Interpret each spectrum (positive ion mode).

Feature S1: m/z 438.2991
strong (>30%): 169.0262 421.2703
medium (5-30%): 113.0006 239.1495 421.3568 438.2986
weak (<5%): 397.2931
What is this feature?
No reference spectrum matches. Formula candidates: C21H45NO6P+ (score 0.48, explains 89%). Elutes at 3.3 min.

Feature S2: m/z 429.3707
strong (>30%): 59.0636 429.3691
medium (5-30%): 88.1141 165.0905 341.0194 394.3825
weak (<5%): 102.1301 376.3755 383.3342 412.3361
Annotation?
Best ion formula, uncertain: C29H49O2+. This scan alone may not settle the call. Elutes at 3.3 min.

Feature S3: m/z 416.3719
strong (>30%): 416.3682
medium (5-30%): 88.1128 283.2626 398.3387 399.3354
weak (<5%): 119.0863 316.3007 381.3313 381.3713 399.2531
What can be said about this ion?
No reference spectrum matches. Formula candidates: C24H50NO4+ (score 0.39, explains 66%). Fragments with one fitting formula: 119.0863 C9H11+, 88.1128 C5H14N+. Elutes at 3.3 min.

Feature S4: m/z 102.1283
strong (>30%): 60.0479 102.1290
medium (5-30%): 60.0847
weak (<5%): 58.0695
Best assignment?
Best ion formula, uncertain: C6H16N+. Elutes at 3.4 min.

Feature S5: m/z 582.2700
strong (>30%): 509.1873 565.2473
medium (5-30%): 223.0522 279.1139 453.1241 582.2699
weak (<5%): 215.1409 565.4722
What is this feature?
Best ion formula, uncertain: C29H46NO7P2+. Elutes at 3.4 min.
Annotated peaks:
- m/z 223.0522 C11H12O3P+
- m/z 453.1241 C21H27O7P2+
- m/z 509.1873 C25H35O7P2+ loss of C4H11N
- m/z 565.2473 C29H43O7P2+ loss of NH3
- m/z 582.2699 C29H46NO7P2+ (precursor)

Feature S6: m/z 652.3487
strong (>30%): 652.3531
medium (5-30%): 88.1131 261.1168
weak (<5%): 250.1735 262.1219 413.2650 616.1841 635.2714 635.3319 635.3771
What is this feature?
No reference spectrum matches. Formula candidates: C37H50NO9+ (score 0.12, explains 64%). Fragments with one fitting formula: 88.1131 C5H14N+. Elutes at 3.5 min.

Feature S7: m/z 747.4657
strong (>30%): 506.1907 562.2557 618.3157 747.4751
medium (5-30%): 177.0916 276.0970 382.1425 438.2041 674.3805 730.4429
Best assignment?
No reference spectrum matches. Formula candidates: C43H63N4O7+ (score 0.08, explains 91%). Losses from the precursor: NH3 to 730.4429. Elutes at 3.5 min.

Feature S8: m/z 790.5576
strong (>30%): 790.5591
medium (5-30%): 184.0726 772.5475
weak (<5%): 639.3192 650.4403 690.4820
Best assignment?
Best ion formula, uncertain: C42H81NO10P+. Class: Glycerophospholipids. Elutes at 3.5 min.
Annotated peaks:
- m/z 184.0726 C5H15NO4P+
- m/z 772.5475 C42H79NO9P+ loss of H2O
- m/z 790.5591 C42H81NO10P+ (precursor)

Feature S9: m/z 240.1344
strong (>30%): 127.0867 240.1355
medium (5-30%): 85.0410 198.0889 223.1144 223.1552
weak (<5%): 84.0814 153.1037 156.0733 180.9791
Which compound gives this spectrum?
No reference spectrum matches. Formula: undetermined. Losses from the precursor: C3H6 to 198.0889. Fragments with one fitting formula: 84.0814 C5H10N+. Elutes at 3.5 min.

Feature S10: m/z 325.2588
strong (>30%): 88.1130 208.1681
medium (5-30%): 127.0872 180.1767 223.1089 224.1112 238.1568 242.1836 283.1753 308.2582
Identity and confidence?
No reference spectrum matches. Formula candidates: C17H33N4O2+ (score 0.59, explains 53%). Top candidate: [M+H]+ of C17H32N4O2. If C17H33N4O2+: assigned ions: 238.1568 C12H20N3O2+, 127.0872 C6H11N2O+, 88.1130 C5H14N+. Elutes at 3.5 min.

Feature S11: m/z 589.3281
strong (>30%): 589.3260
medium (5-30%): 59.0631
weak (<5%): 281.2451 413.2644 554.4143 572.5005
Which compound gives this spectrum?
Best ion formula, uncertain: C35H45N2O6+. This ion alone may not settle the call. Elutes at 3.5 min.

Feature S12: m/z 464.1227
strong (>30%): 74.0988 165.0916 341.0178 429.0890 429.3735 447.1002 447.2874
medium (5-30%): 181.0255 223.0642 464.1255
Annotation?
Reads as siloxane background ion. Elutes at 3.6 min.

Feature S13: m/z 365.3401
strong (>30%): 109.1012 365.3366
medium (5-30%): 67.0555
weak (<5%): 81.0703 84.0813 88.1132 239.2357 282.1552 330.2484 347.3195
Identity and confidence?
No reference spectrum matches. Formula candidates: C24H45O2+ (score 0.44, explains 37%). Fragments with one fitting formula: 109.1012 C8H13+, 88.1132 C5H14N+, 84.0813 C5H10N+, 81.0703 C6H9+, 67.0555 C5H7+. Elutes at 3.6 min.

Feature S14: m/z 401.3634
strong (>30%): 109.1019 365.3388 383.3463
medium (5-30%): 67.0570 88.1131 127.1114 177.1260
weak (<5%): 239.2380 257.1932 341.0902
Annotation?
Best ion formula, uncertain: C24H49O4+. This ion alone may not settle the call. Elutes at 3.6 min.

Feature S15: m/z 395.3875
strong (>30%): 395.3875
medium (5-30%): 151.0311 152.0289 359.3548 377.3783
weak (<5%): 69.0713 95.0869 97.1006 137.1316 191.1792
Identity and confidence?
Composition C26H51O2+; not identified further. Elutes at 3.7 min.

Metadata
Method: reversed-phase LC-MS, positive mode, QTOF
Run type: pooled QC
Data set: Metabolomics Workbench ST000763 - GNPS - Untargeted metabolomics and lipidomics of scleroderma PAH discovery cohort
